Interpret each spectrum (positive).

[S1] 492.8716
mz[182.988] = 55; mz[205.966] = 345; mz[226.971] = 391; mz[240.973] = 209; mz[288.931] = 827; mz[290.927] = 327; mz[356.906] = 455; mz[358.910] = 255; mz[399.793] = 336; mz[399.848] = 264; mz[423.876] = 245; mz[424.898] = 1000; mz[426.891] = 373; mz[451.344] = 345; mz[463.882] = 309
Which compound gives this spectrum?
Likely inorganic or metal-containing ion. Retention 10.0 min.

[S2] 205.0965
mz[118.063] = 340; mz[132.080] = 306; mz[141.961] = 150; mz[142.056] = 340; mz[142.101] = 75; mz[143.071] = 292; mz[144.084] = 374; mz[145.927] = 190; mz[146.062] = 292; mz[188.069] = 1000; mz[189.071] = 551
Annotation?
Likely Tryptophan, NC(Cc1c[nH]c2ccccc12)C(=O)O (C11H12N2O2, [M+H]+). Some main peaks are unassigned, so the spectrum may be mixed. Retention 1.0 min.

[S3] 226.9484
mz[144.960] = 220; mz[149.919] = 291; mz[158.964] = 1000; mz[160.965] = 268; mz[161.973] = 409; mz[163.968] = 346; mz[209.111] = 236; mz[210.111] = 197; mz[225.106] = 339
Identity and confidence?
Likely inorganic or metal-containing ion. Retention 9.8 min.

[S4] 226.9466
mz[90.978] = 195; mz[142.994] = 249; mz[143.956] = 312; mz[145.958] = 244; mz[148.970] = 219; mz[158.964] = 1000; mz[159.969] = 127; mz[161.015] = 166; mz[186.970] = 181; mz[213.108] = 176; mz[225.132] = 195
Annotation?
Likely inorganic or metal-containing ion. Retention 9.9 min.

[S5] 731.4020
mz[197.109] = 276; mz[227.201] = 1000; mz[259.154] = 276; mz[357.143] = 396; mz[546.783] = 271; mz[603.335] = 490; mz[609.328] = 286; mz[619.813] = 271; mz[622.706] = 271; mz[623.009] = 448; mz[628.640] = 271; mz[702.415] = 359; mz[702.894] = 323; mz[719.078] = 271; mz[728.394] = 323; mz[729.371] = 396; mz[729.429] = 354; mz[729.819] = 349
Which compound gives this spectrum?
Tentative composition C32H68NaO12S2+. This ion alone may not settle the call. Retention 6.2 min.

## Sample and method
Organism: Homo sapiens
MS platform: maXis
Run details: clinical group: healthy; material: skin swab; extract: ethanol-water (1:1); method: electrospray ionization (positive), C18 reverse phase, maXis Impact
Data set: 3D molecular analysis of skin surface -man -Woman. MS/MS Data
